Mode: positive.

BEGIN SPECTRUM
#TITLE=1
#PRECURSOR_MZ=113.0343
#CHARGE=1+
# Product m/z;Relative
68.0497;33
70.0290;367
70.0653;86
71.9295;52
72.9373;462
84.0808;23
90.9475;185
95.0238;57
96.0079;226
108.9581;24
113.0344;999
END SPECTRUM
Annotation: Likely Uracil, O=c1cc[nH]c(=O)[nH]1 (C4H4N2O2, [M+H]+). Eluted at 0.4 min.

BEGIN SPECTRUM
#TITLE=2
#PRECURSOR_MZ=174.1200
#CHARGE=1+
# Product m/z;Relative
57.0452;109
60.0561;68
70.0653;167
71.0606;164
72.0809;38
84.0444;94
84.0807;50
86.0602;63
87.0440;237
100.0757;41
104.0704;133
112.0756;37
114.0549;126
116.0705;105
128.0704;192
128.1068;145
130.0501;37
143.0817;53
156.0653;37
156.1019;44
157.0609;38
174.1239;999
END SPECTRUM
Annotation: No confident formula. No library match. Eluted at 0.4 min.

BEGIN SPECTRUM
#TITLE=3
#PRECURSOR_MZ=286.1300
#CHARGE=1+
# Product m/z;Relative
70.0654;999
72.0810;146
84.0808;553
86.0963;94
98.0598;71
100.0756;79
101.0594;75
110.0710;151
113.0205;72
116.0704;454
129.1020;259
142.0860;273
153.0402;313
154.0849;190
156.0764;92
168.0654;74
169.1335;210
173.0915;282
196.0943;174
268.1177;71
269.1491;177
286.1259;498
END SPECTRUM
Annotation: Fragments with one fitting formula: 169.1335 C9H17N2O+, 168.0654 C8H10NO3+, 156.0764 C6H10N3O2+, 142.0860 C7H12NO2+, 129.1020 C6H13N2O+, 116.0704 C5H10NO2+, 110.0710 C5H8N3+, 101.0594 C5H9O2+, 100.0756 C5H10NO+, 98.0598 C5H8NO+, 86.0963 C5H12N+, 84.0808 C5H10N+, 72.0810 C4H10N+, 70.0654 C4H8N+. Often a marker: 110.0710 (histidine immonium), 84.0808 (lysine or pipecolate immonium), 70.0654 (proline immonium); isomers are possible. Candidate ion formulas, none certain: C13H21ClN3O2+ 0.14. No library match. Eluted at 0.4 min.

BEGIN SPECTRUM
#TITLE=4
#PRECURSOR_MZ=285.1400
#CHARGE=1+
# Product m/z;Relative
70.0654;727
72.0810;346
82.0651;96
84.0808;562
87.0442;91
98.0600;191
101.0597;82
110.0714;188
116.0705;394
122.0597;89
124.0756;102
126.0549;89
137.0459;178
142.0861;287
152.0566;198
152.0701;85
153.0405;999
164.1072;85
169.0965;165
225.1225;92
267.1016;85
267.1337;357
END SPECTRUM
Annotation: Fragments with one fitting formula: 164.1072 C10H14NO+, 142.0861 C7H12NO2+, 116.0705 C5H10NO2+, 84.0808 C5H10N+, 82.0651 C5H8N+, 72.0810 C4H10N+, 70.0654 C4H8N+. Often a marker: 84.0808 (lysine or pipecolate immonium), 70.0654 (proline immonium); isomers are possible. No confident formula. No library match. Eluted at 0.4 min.

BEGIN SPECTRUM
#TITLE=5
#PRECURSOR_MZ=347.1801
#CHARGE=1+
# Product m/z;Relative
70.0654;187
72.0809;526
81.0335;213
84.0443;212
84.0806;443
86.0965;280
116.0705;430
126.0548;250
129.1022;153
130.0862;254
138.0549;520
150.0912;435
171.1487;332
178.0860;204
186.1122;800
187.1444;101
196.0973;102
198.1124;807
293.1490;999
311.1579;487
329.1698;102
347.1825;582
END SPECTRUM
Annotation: Best ion formula, uncertain: C15H27N2O7+. A better scan would help confirm this. Eluted at 0.4 min.
Fragment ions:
70.0654 C4H8N+
72.0809 C4H10N+
81.0335 C5H5O+
84.0443 C4H6NO+
84.0806 C5H10N+
86.0965 C5H12N+
116.0705 C5H10NO2+
126.0548 C6H8NO2+
129.1022 C6H13N2O+
130.0862 C6H12NO2+
138.0549 C7H8NO2+
150.0912 C9H12NO+
171.1487 C9H19N2O+
178.0860 C10H12NO2+
186.1122 C9H16NO3+
187.1444 C9H19N2O2+
196.0973 C10H14NO3+
198.1124 C10H16NO3+
293.1490 C15H21N2O4+ (3 H2O lost)
329.1698 C15H25N2O6+ (H2O lost)
347.1825 C15H27N2O7+ precursor

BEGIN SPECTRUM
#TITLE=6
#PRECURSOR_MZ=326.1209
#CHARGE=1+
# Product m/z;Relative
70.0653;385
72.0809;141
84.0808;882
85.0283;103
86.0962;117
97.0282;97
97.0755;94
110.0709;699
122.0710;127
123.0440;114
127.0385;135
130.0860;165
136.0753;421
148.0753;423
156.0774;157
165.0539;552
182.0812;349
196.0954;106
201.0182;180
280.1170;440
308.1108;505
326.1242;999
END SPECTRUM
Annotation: Mass differences fit H2O to 308.1108. Fragments with one fitting formula: 136.0753 C8H10NO+, 130.0860 C6H12NO2+, 123.0440 C7H7O2+, 122.0710 C6H8N3+, 110.0709 C5H8N3+, 97.0755 C5H9N2+, 97.0282 C5H5O2+, 86.0962 C5H12N+, 85.0283 C4H5O2+, 84.0808 C5H10N+, 72.0809 C4H10N+, 70.0653 C4H8N+. Often a marker: 136.0753 (tyrosine immonium), 110.0709 (histidine immonium), 84.0808 (lysine or pipecolate immonium); isomers are possible. No confident formula. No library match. Eluted at 0.4 min.

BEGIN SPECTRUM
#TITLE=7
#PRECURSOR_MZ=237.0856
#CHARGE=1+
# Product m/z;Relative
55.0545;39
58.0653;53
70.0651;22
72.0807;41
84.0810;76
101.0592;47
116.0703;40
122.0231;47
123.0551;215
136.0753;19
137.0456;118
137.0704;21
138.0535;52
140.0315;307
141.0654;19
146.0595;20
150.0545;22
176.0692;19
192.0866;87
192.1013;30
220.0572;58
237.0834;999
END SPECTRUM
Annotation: Best ion formula, uncertain: C9H14N2NaO4+. Eluted at 0.4 min.
Fragment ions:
55.0545 C4H7+
58.0653 C3H8N+
70.0651 C4H8N+
72.0807 C4H10N+
84.0810 C5H10N+
101.0592 C5H9O2+
116.0703 C5H10NO2+
122.0231 C6H4NO2+
123.0551 C6H7N2O+
136.0753 C8H10NO+
137.0704 C7H9N2O+
140.0315 C4H7NNaO3+ (C5H7NO lost)
141.0654 C6H9N2O2+ (C3H5NaO2 lost)
146.0595 C9H8NO+ (H6NNaO3 lost)
150.0545 C8H8NO2+ (CH6NNaO2 lost)
220.0572 C9H11NNaO4+ (NH3 lost)
237.0834 C9H14N2NaO4+ precursor

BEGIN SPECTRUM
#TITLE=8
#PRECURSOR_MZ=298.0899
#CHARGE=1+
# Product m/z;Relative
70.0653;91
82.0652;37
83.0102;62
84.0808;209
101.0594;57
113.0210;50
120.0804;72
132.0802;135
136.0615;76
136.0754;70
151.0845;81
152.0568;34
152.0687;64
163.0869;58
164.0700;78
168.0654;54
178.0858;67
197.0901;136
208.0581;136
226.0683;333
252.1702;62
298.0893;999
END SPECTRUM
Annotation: C11H17NNaO7+; most likely C11H17NO7 as [M+Na]+. No structure assigned. A better scan would help confirm this. Eluted at 0.5 min.
Candidates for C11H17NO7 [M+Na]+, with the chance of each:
CC(O)=NC1C2OCC(O2)C(O)C1OC(C)C(=O)O: 0.30
CC(=O)NC1C2COC(O2)C(O)C1OC(C)C(=O)O: 0.08
C=CC(=O)N(C(C)=O)C1C(O)OC(CO)C(O)C1O: 0.05
none of these: 0.57
Fragment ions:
70.0653 C4H8N+
82.0652 C5H8N+
83.0102 C2H4NaO2+
84.0808 C5H10N+
101.0594 C5H9O2+
113.0210 C3H6NaO3+
120.0804 C8H10N+
132.0802 C9H10N+
136.0754 C8H10NO+
152.0687 C6H11NNaO2+
164.0700 C9H10NO2+
168.0654 C8H10NO3+
178.0858 C10H12NO2+
208.0581 C8H11NNaO4+ (C3H6O3 lost)
226.0683 C8H13NNaO5+ (C3H4O2 lost)
298.0893 C11H17NNaO7+ precursor

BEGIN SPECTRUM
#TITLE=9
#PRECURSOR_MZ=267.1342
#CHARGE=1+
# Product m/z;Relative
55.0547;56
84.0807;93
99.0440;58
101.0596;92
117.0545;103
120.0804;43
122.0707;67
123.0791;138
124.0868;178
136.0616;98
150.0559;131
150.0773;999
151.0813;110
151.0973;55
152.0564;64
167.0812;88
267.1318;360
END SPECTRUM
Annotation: Best ion formula, uncertain: C13H19N2O4+. This spectrum alone may not be enough to confirm it. Eluted at 0.5 min.

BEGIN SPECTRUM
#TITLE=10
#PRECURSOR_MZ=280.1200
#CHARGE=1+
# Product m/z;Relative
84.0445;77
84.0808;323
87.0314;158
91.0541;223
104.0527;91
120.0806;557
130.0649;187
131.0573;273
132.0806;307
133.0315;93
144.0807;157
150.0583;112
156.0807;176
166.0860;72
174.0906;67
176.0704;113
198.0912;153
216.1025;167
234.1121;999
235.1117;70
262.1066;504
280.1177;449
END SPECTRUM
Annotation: Reads as metal adduct ion. Eluted at 0.5 min.

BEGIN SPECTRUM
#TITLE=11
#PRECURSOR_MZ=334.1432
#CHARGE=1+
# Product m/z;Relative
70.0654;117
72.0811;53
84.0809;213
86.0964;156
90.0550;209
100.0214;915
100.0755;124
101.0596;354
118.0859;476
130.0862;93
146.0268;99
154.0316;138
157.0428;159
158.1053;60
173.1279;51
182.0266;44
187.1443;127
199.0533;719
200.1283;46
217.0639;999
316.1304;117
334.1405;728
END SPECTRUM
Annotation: Fragments with one fitting formula: 130.0862 C6H12NO2+, 118.0859 C5H12NO2+, 101.0596 C5H9O2+, 100.0755 C5H10NO+, 90.0550 C3H8NO2+, 86.0964 C5H12N+, 84.0809 C5H10N+, 72.0811 C4H10N+, 70.0654 C4H8N+. Often a marker: 86.0964 (leucine or isoleucine immonium), 84.0809 (lysine or pipecolate immonium); isomers are possible. No confident formula. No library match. Eluted at 0.5 min.

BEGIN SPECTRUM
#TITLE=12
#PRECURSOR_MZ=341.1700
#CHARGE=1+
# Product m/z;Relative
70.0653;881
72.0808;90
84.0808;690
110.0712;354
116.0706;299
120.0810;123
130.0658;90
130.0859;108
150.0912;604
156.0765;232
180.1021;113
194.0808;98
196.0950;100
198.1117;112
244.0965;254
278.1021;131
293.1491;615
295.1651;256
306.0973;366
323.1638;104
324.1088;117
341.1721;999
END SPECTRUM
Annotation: [M+H]+ of C16H24N2O6; best candidate, uncertain: Miridesap, O=C(O)C1CCCN1C(=O)CCCCC(=O)N1CCCC1C(=O)O. Eluted at 0.5 min.
Candidates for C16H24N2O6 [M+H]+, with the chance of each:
Miridesap, O=C(O)C1CCCN1C(=O)CCCCC(=O)N1CCCC1C(=O)O: 0.56
CCC(C)C(NC(=O)C1OC1C(C)=O)C(=O)N1CCCC1C(=O)O: 0.04
none of these: 0.40
Fragment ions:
70.0653 C4H8N+
72.0808 C4H10N+
84.0808 C5H10N+
116.0706 C5H10NO2+
120.0810 C8H10N+
130.0658 C9H8N+
130.0859 C6H12NO2+
150.0912 C9H12NO+
180.1021 C10H14NO2+
194.0808 C10H12NO3+
198.1117 C10H16NO3+
244.0965 C14H14NO3+ (C2H11NO3 lost)
278.1021 C14H16NO5+ (C2H9NO lost)
293.1491 C15H21N2O4+ (CH4O2 lost)
295.1651 C15H23N2O4+ (CH2O2 lost)
341.1721 C16H25N2O6+ precursor

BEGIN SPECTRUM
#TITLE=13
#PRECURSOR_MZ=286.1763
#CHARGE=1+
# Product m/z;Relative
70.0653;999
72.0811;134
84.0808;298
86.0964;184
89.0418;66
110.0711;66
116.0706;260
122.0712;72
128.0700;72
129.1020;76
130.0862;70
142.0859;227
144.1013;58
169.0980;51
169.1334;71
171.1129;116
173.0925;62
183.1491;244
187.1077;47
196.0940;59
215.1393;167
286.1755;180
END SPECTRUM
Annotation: C13H24N3O4+; most likely C13H23N3O4 as [M+H]+. No structure assigned. Likely class: Carboxylic acids and derivatives. Eluted at 0.5 min.
Candidates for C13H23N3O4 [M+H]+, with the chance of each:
CCC(C)C1NC(=O)COC(=O)C(CCCN)NC1=O (in silico): 0.09
Leu-Pro-Gly, CC(C)CC(N)C(=O)N1CCCC1C(=O)NCC(=O)O: 0.08
Pro-Ile-Gly, CCC(C)C(NC(=O)C1CCCN1)C(=O)NCC(=O)O: 0.06
none of these: 0.77
Fragment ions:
70.0653 C4H8N+
72.0811 C4H10N+
84.0808 C5H10N+
86.0964 C5H12N+
110.0711 C5H8N3+
116.0706 C5H10NO2+
122.0712 C6H8N3+
128.0700 C6H10NO2+
129.1020 C6H13N2O+
130.0862 C6H12NO2+
142.0859 C7H12NO2+
144.1013 C7H14NO2+
169.1334 C9H17N2O+
171.1129 C8H15N2O2+
173.0925 C7H13N2O3+
183.1491 C10H19N2O+
187.1077 C8H15N2O3+ (C5H9NO lost)
215.1393 C10H19N2O3+ (C3H5NO lost)
286.1755 C13H24N3O4+ precursor

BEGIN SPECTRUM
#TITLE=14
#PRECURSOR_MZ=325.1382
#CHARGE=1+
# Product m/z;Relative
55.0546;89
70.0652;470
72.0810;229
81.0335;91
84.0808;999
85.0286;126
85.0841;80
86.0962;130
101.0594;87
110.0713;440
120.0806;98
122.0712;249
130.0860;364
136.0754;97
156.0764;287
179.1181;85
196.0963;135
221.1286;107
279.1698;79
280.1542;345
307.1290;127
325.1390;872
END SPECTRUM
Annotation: Best ion formula, uncertain: C15H21N2O6+. A better scan would help confirm this. Eluted at 0.5 min.
Fragment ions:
55.0546 C4H7+
70.0652 C4H8N+
72.0810 C4H10N+
81.0335 C5H5O+
84.0808 C5H10N+
85.0286 C4H5O2+
86.0962 C5H12N+
101.0594 C5H9O2+
120.0806 C8H10N+
130.0860 C6H12NO2+
136.0754 C8H10NO+
179.1181 C10H15N2O+
196.0963 C10H14NO3+
221.1286 C12H17N2O2+
307.1290 C15H19N2O5+ (H2O lost)
325.1390 C15H21N2O6+ precursor

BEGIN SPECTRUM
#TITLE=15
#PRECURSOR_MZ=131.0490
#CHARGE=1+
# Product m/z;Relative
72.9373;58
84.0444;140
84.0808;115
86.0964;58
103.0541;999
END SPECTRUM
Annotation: Mass differences fit CO to 103.0541. Fragments with one fitting formula: 103.0541 C8H7+, 84.0808 C5H10N+. No confident formula. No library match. Eluted at 0.5 min.

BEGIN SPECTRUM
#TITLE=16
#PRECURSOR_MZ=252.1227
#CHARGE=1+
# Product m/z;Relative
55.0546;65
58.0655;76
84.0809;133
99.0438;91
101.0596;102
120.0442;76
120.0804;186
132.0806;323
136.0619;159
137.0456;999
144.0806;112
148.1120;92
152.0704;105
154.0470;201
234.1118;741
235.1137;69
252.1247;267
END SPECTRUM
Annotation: C13H18NO4+; most likely C13H17NO4 as [M+H]+. No structure assigned. Eluted at 0.5 min.
Fragment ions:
55.0546 C4H7+
58.0655 C3H8N+
84.0809 C5H10N+
99.0438 C5H7O2+
101.0596 C5H9O2+
120.0442 C7H6NO+
120.0804 C8H10N+
132.0806 C9H10N+
144.0806 C10H10N+
148.1120 C10H14N+
152.0704 C8H10NO2+
234.1118 C13H16NO3+ (H2O lost)
252.1247 C13H18NO4+ precursor

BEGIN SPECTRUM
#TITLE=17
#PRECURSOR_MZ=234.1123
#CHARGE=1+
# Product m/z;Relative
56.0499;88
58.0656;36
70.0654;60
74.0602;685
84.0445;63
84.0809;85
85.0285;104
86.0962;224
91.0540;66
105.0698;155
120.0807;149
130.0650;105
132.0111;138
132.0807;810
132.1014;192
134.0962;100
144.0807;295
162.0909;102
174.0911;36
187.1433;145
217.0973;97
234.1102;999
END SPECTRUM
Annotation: Mass differences fit C5H7NO3 to 105.0698. Candidate ion formulas, none certain: C13H16NO3+ 0.74. The first would be C13H15NO3 as [M+H]+. Under C13H16NO3+: main product ions: 174.0911 C11H12NO+, 162.0909 C10H12NO+, 144.0807 C10H10N+, 134.0962 C9H12N+, 132.0807 C9H10N+, 130.0650 C9H8N+, 120.0807 C8H10N+, 105.0698 C8H9+, 91.0540 C7H7+, 86.0962 C5H12N+, 85.0285 C4H5O2+, 84.0809 C5H10N+, 84.0445 C4H6NO+, 74.0602 C3H8NO+, 70.0654 C4H8N+, 58.0656 C3H8N+, 56.0499 C3H6N+. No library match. Eluted at 0.5 min.

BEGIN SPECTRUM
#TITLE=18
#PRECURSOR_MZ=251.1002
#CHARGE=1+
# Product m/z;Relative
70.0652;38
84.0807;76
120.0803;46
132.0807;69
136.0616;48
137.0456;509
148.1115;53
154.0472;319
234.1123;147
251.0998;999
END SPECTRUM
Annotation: Best ion formula, uncertain: C10H16N2NaO4+. Eluted at 0.5 min.

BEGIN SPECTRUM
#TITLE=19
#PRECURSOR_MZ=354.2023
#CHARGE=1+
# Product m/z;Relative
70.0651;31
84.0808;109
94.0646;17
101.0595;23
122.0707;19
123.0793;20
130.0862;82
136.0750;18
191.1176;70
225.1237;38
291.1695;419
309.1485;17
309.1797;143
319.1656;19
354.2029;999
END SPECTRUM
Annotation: Best ion formula, uncertain: C17H28N3O5+. Eluted at 0.5 min.
Fragment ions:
70.0651 C4H8N+
84.0808 C5H10N+
94.0646 C6H8N+
101.0595 C5H9O2+
122.0707 C6H8N3+
130.0862 C6H12NO2+
136.0750 C8H10NO+
191.1176 C11H15N2O+
225.1237 C11H17N2O3+
291.1695 C16H23N2O3+ (CH5NO2 lost)
309.1797 C16H25N2O4+ (CH3NO lost)
319.1656 C17H23N2O4+ (H2O + NH3 lost)
354.2029 C17H28N3O5+ precursor

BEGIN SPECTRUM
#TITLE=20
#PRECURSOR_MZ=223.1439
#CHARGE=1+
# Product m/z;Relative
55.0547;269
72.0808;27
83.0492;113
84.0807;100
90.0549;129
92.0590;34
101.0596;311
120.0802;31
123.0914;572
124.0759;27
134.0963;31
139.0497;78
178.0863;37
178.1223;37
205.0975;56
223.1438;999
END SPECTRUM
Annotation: Best ion formula, uncertain: C12H19N2O2+. Eluted at 0.5 min.
Fragment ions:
55.0547 C4H7+
72.0808 C4H10N+
83.0492 C5H7O+
84.0807 C5H10N+
90.0549 C3H8NO2+
101.0596 C5H9O2+
120.0802 C8H10N+
123.0914 C7H11N2+
124.0759 C7H10NO+ (C5H9NO lost)
134.0963 C9H12N+ (C3H7NO2 lost)
139.0497 C6H7N2O2+ (C6H12 lost)
178.0863 C10H12NO2+ (C2H7N lost)
178.1223 C11H16NO+ (CH3NO lost)
223.1438 C12H19N2O2+ precursor

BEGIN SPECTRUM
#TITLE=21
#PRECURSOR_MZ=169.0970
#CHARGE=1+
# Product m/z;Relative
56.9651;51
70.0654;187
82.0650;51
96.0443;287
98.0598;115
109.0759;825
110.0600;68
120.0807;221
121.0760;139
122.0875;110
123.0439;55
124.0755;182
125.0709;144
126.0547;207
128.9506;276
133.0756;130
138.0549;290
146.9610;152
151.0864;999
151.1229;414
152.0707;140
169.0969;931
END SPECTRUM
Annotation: C8H13N2O2+; most likely C8H12N2O2 as [M+H]+. No structure assigned. Eluted at 0.5 min.
Fragment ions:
70.0654 C4H8N+ (C4H5NO2 lost)
82.0650 C5H8N+ (C3H5NO2 lost)
96.0443 C5H6NO+ (C3H7NO lost)
98.0598 C5H8NO+ (C3H5NO lost)
109.0759 C6H9N2+ (C2H4O2 lost)
110.0600 C6H8NO+ (C2H5NO lost)
121.0760 C7H9N2+ (CH4O2 lost)
123.0439 C7H7O2+ (CH6N2 lost)
124.0755 C7H10NO+ (CH3NO lost)
125.0709 C6H9N2O+ (C2H4O lost)
126.0547 C6H8NO2+ (C2H5N lost)
133.0756 C8H9N2+ (2 H2O lost)
138.0549 C7H8NO2+ (CH5N lost)
151.0864 C8H11N2O+ (H2O lost)
152.0707 C8H10NO2+ (NH3 lost)
169.0969 C8H13N2O2+ precursor

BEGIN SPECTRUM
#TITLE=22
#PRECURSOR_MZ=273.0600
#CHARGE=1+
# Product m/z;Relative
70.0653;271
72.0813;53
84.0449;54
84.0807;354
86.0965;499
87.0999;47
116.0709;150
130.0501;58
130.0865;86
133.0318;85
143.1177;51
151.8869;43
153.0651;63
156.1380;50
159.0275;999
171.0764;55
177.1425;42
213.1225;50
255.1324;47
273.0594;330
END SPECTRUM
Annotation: C10H10N4NaO4+; most likely C10H10N4O4 as [M+Na]+. No structure assigned. Eluted at 0.5 min.
Candidates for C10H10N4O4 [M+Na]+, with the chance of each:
O=c1[nH]cnc2c1ncn2C1OC(CO)C2OC21: 0.10
O=c1[nH]cnc2c1ncn2C1OC(CO)=CC1O: 0.04
O=c1[nH]cnc2c1ncn2C1C=C(O)C(CO)O1 (in silico): 0.03
none of these: 0.83
Fragment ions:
70.0653 C4H8N+
84.0449 C4H6NO+
130.0501 C5H8NO3+
153.0651 C7H9N2O2+
159.0275 C5H4N4NaO+
273.0594 C10H10N4NaO4+ precursor

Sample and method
Organism: Mus musculus
Mass spectrometer: Q Exactive
Treatment: BBS (control)
Latitude and longitude as deposited: 42.06 N, 87.67 W
Sleep: ad libitum
Material: stool
Strain: C57BL/6N
Time: surgery
Extract: methanol-water (1:1)
Method: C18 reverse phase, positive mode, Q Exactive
Title: ONR Primary - Stool
MassIVE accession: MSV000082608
